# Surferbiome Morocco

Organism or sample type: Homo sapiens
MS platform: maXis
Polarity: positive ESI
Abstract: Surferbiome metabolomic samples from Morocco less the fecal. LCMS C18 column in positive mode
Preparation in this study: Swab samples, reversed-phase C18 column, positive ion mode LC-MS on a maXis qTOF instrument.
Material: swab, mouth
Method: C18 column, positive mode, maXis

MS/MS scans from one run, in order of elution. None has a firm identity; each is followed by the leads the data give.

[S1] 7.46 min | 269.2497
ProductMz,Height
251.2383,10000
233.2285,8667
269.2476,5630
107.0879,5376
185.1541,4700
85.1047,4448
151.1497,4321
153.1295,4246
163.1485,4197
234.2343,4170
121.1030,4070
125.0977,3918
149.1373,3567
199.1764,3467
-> A weak lead: FA 17:1, C17H32O2, [M+H]+. (p = 0.57).
Assigned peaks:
- 269.2476 C17H33O2+ (precursor)
- 251.2383 C17H31O+ (loss of H2O)
- 233.2285 C17H29+ (loss of 2 H2O)
- 185.1541 C11H21O2+ (loss of C6H12)
- 153.1295 C10H17O+
- 151.1497 C11H19+
- 125.0977 C8H13O+
- 121.1030 C9H13+
- 107.0879 C8H11+

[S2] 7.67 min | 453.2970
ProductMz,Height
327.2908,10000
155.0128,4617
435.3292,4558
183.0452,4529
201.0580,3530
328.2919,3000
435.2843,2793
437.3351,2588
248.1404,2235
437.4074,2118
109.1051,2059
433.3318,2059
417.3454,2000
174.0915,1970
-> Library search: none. No formula scored well. Precursor loses H2O to 435.2843.

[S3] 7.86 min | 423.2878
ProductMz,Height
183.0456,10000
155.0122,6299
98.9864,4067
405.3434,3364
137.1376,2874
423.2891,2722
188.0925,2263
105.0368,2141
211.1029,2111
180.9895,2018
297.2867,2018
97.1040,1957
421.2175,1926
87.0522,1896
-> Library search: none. No formula scored well.

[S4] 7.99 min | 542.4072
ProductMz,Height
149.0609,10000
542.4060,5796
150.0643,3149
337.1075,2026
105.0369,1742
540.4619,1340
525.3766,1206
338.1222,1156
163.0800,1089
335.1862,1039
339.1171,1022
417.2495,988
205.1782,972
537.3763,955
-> Tentative composition C30H56NO7+.

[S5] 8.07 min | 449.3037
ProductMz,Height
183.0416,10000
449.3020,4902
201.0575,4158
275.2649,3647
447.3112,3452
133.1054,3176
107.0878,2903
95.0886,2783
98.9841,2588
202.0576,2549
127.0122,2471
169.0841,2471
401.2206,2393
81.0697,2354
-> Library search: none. No formula scored well. By mass alone: 107.0878 C8H11+.

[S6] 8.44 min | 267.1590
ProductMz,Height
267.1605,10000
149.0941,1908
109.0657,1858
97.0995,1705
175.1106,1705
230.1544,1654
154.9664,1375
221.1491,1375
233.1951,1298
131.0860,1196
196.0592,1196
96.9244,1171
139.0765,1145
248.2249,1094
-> Tentative composition C15H23O4+. This spectrum alone may not be enough to confirm it.

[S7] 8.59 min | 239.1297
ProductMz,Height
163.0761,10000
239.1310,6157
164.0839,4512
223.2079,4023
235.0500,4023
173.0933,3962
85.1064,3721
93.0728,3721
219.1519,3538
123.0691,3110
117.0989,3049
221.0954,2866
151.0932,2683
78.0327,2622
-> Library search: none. No formula scored well. Precursor loses C6H10O4 to 93.0728.

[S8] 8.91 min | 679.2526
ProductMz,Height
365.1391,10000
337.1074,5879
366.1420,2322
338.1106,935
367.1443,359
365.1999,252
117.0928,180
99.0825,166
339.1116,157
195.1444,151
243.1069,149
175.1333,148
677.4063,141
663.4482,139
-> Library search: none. Formula candidates: C29H43O18+, score 0.24.

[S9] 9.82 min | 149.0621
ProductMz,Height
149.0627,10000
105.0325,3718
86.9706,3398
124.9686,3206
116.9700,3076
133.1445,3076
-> Tentative composition C9H9O2+. This scan alone may not settle the call.
